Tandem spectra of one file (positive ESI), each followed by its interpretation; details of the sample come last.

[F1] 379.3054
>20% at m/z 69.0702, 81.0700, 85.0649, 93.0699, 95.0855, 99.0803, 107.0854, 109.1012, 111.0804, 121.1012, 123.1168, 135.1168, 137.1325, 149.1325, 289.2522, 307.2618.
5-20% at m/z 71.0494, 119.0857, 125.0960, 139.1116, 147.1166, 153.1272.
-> Low-mass fragments fit 149.1325 C11H17+, 147.1166 C11H15+, 137.1325 C10H17+, 135.1168 C10H15+, 123.1168 C9H15+, 121.1012 C9H13+, 119.0857 C9H11+, 109.1012 C8H13+, 107.0854 C8H11+, 95.0855 C7H11+, 93.0699 C7H9+, 85.0649 C5H9O+, 81.0700 C6H9+, 71.0494 C4H7O+, 69.0702 C5H9+. No formula scored well. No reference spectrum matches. RT = 2.9 min

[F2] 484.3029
>20% at m/z 110.0713 [C5H8N3+], 140.0682, 156.0768 [C6H10N3O2+], 484.3019 [C24H42N3O7+ (precursor)].
5-20% at m/z 70.0656 [C4H8N+], 81.0700 [C6H9+], 84.0809 [C5H10N+], 86.0966 [C5H12N+], 89.0598, 103.0388 [C4H7O3+], 109.1012 [C8H13+], 116.0705 [C5H10NO2+], 119.0853 [C9H11+], 180.1022 [C10H14NO2+], 438.2957 [C23H40N3O5+ (CH2O2 lost)].
<5% at m/z 72.0810 [C4H10N+], 93.0697 [C7H9+], 95.0603 [C5H7N2+], 107.0856 [C8H11+], 133.0860, 145.1013 [C11H13+], 385.2373.
-> Likely formula C24H41N3O7 ([M+H]+, ion C24H42N3O7+). This scan alone may not settle the call. Estimated probability 0.76. RT = 3.1 min

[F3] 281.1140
>20% at m/z 133.0648 [C9H9O+ (C7H9NaO2 lost)], 263.1063, 263.1625, 281.1115 [C16H18NaO3+ (precursor)].
5-20% at m/z 81.0701 [C6H9+], 84.0808, 91.9262, 95.0855 [C7H11+ (C9H7NaO3 lost)], 105.0698 [C8H9+ (C8H9NaO3 lost)], 107.0491 [C7H7O+ (C9H11NaO2 lost)], 134.0681, 149.0597 [C9H9O2+ (C7H9NaO lost)], 241.0743, 245.0956, 259.0849.
<5% at m/z 91.0543, 107.0854 [C8H11+ (C8H7NaO3 lost)], 109.1011, 119.0857, 121.1012, 135.1170, 277.0946.
-> Likely formula C16H18O3 ([M+Na]+, ion C16H18NaO3+). This scan alone may not settle the call. Estimated probability 0.70. RT = 3.1 min

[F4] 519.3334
>20% at m/z 93.0701 [C7H9+], 95.0857 [C7H11+], 105.0699 [C8H9+], 107.0856 [C8H11+], 119.0855 [C9H11+], 131.0857 [C10H11+], 133.1011 [C10H13+], 145.1008 [C11H13+], 147.1170 [C11H15+], 157.1010 [C12H13+], 159.1169 [C12H15+], 161.0963 [C11H13O+], 161.1326 [C12H17+], 171.1166 [C13H15+], 173.1324 [C13H17+], 175.1484 [C13H19+], 185.1327 [C14H17+], 187.1482 [C14H19+], 189.1271 [C13H17O+], 191.1432 [C13H19O+], 199.1476 [C15H19+], 219.1388 [C14H19O2+].
-> Likely formula C30H46O7 ([M+H]+, ion C30H47O7+). Estimated probability 0.90. RT = 3.5 min

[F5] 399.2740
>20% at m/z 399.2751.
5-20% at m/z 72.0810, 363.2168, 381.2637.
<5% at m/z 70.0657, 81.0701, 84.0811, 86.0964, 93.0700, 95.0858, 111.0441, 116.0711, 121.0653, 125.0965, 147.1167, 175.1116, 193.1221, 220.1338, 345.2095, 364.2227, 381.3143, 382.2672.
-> Mass differences fit H2O to 381.2637. Low-mass fragments fit 147.1167 C11H15+, 125.0965 C8H13O+, 121.0653 C8H9O+, 116.0711 C5H10NO2+, 95.0858 C7H11+, 93.0700 C7H9+, 86.0964 C5H12N+, 84.0811 C5H10N+, 81.0701 C6H9+, 72.0810 C4H10N+, 70.0657 C4H8N+. Commonly read as 86.0964 (leucine or isoleucine immonium), 84.0811 (lysine or pipecolate immonium), 70.0657 (proline immonium), though other structures fit. No formula scored well. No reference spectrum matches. RT = 3.1 min

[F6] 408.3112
>20% at m/z 355.2632 [C24H35O2+ (2 H2O + NH3 lost)], 356.2666, 373.2736 [C24H37O3+ (H2O + NH3 lost)].
5-20% at m/z 81.0700 [C6H9+], 95.0855 [C7H11+], 105.0698 [C8H9+], 107.0855 [C8H11+], 119.0855 [C9H11+], 121.0648 [C8H9O+], 133.1011 [C10H13+], 145.1012 [C11H13+], 147.1168 [C11H15+], 159.1168 [C12H15+], 161.1328 [C12H17+], 199.1480 [C15H19+], 211.1482 [C16H19+ (C8H23NO4 lost)], 213.1636 [C16H21+ (C8H21NO4 lost)], 247.1690 [C16H23O2+ (C8H19NO2 lost)], 337.2516 [C24H33O+ (H9NO3 lost)], 353.2473, 371.2583, 374.2770.
-> Tentatively 7alpha-hydroxy-3-oxo-5beta-cholan-24-oate, CC(CCC(=O)O)C1CCC2C3C(O)CC4CC(=O)CCC4(C)C3CCC12C or a related isomer (C24H38O4, [M+NH4]+). Class: Steroids and steroid derivatives. Estimated probability 0.67. RT = 3.4 min.
Ranked candidates for C24H38O4 [M+NH4]+: 0.30 Apocholic acid, CC(CCC(=O)O)C1CCC2=C3CCC4CC(O)CCC4(C)C3CC(O)C21C; 0.12 7alpha-hydroxy-3-oxo-5beta-cholan-24-oate, CC(CCC(=O)O)C1CCC2C3C(O)CC4CC(=O)CCC4(C)C3CCC12C; 0.58 something else

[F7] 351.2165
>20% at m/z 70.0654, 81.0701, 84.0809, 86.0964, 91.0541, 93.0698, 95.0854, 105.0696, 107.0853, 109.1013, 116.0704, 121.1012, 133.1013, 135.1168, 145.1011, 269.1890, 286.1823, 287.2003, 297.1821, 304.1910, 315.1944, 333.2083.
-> Mass differences fit 2 H2O to 315.1944, CH2O2 + H2O to 287.2003. Low-mass fragments fit 145.1011 C11H13+, 135.1168 C10H15+, 133.1013 C10H13+, 121.1012 C9H13+, 116.0704 C5H10NO2+, 109.1013 C8H13+, 107.0853 C8H11+, 105.0696 C8H9+, 95.0854 C7H11+, 93.0698 C7H9+, 91.0541 C7H7+, 86.0964 C5H12N+, 84.0809 C5H10N+, 81.0701 C6H9+, 70.0654 C4H8N+. Commonly read as 91.0541 (benzyl or tropylium), 86.0964 (leucine or isoleucine immonium), 84.0809 (lysine or pipecolate immonium), though other structures fit. No formula scored well. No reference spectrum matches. RT = 2.9 min

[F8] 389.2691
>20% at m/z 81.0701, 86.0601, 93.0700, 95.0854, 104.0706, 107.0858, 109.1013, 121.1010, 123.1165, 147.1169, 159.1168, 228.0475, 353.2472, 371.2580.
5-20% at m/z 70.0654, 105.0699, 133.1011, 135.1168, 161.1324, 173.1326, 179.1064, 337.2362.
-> Mass differences fit H2O to 371.2580, 2 H2O to 353.2472. Low-mass fragments fit 173.1326 C13H17+, 161.1324 C12H17+, 159.1168 C12H15+, 147.1169 C11H15+, 135.1168 C10H15+, 133.1011 C10H13+, 123.1165 C9H15+, 121.1010 C9H13+, 109.1013 C8H13+, 107.0858 C8H11+, 105.0699 C8H9+, 104.0706 C4H10NO2+, 95.0854 C7H11+, 93.0700 C7H9+, 86.0601 C4H8NO+, 81.0701 C6H9+, 70.0654 C4H8N+. No formula scored well. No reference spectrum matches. RT = 3.3 min

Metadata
Organism: Mus musculus
Acquired on: Q Exactive
Study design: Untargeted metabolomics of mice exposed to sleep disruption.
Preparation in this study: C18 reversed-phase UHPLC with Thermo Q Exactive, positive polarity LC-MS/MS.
Treatment: sleep disruption (group not specified)
Strain: C57BL/6N
Method: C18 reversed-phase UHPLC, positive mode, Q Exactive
Project: ONR MouseStudy
